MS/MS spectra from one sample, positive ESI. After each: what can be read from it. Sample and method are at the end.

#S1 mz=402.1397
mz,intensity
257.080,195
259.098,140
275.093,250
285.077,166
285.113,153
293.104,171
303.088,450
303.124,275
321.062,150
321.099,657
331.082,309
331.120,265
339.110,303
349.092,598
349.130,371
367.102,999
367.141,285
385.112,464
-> C17H24NO10+; most likely C17H20O10 as [M+NH4]+. No structure assigned. tR 2.2 min.

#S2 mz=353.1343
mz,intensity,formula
164.071,113,C9H10NO2+ (C7H11NO5 lost)
173.096,103,C12H13O+ (C4H8N2O6 lost)
246.113,112,C14H16NO3+ (C2H5NO4 lost)
275.100,98,C11H17NO7+•
289.116,196,C12H19NO7+•
291.134,103,C15H19N2O4+ (CH2O3 lost)
293.113,112,C14H17N2O5+ (C2H4O2 lost)
307.128,212,C15H19N2O5+ (CH2O2 lost)
308.116,106,
317.111,292,
318.100,148,
335.085,136,
335.123,793,C16H19N2O6+ (H2O lost)
335.160,159,
335.974,98,
336.111,269,
336.153,120,
353.134,999,C16H21N2O7+ (precursor)
-> Ion formula probably C16H21N2O7+. (p = 0.60). tR 2.2 min.

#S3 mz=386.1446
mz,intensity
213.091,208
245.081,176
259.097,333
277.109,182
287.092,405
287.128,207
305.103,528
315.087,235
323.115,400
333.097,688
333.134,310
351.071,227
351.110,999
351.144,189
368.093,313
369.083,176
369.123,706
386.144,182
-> The ion is C17H24NO9+. This scan alone may not settle the call. tR 2.3 min.

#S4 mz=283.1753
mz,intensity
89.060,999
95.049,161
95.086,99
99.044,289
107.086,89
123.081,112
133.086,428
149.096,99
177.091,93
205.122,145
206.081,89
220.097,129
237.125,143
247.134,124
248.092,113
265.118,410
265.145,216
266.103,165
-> By mass alone: 133.086 C6H13O3+, 89.060 C4H9O2+. tR 2.3 min.

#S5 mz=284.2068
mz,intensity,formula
89.060,588,C4H9O2+ (C8H21NO4 lost)
103.039,32,
133.086,528,C6H13O3+ (C6H17NO3 lost)
135.102,36,
151.097,50,C6H15O4+ (C6H15NO2 lost)
177.112,78,
195.123,39,
239.149,999,C10H23O6+ (C2H7N lost)
266.101,21,
267.132,25,
-> [M+NH4]+ of C12H26O6; best candidate, uncertain: 3,6,9,12,15-Pentaoxaheptadecan-1-ol, CCOCCOCCOCCOCCOCCO. (p = 0.54). tR 2.3 min.
Possible structures for C12H26O6 [M+NH4]+ (probability): 0.54 3,6,9,12,15-Pentaoxaheptadecan-1-ol, CCOCCOCCOCCOCCOCCO | 0.46 other

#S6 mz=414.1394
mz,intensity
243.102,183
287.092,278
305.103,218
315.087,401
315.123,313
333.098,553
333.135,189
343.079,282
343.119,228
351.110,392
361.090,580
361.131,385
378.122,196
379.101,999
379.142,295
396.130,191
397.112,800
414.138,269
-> C18H24NO10+; most likely C18H20O10 as [M+NH4]+. No structure assigned. tR 2.3 min.

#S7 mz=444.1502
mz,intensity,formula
229.086,200,C14H13O3+
271.096,214,C16H15O4+ (C3H11NO7 lost)
289.108,228,C16H17O5+ (C3H9NO6 lost)
299.091,308,C17H15O5+ (C2H11NO6 lost)
301.107,229,C17H17O5+ (C2H9NO6 lost)
317.103,363,C17H17O6+ (C2H9NO5 lost)
327.087,256,C18H15O6+ (CH11NO5 lost)
335.113,206,C17H19O7+ (C2H7NO4 lost)
345.097,590,C18H17O7+ (CH9NO4 lost)
345.135,243,
363.071,213,C17H15O9+ (C2H11NO2 lost)
363.108,725,C18H19O8+ (CH7NO3 lost)
373.090,454,
381.120,334,
391.102,856,C19H19O9+ (2 H2O + NH3 lost)
391.142,251,
409.115,999,
427.127,408,
-> C19H26NO11+; most likely C19H22O11 as [M+NH4]+. No structure assigned. (p = 0.97). tR 2.3 min.

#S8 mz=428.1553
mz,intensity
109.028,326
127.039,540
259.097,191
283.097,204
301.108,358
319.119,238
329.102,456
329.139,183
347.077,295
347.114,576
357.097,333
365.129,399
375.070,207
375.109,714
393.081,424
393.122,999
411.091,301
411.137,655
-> C19H26NO10+; most likely C19H22O10 as [M+NH4]+. No structure assigned. tR 2.4 min.

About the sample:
Source given for the study: environmental samples
MS platform: Q Exactive
Study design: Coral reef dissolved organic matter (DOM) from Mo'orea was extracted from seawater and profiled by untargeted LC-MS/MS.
Setting: coral reef, Mo'orea
Method: Q Exactive LC-MS/MS, PPL extract
Material: seawater DOM (PPL extract)
Study: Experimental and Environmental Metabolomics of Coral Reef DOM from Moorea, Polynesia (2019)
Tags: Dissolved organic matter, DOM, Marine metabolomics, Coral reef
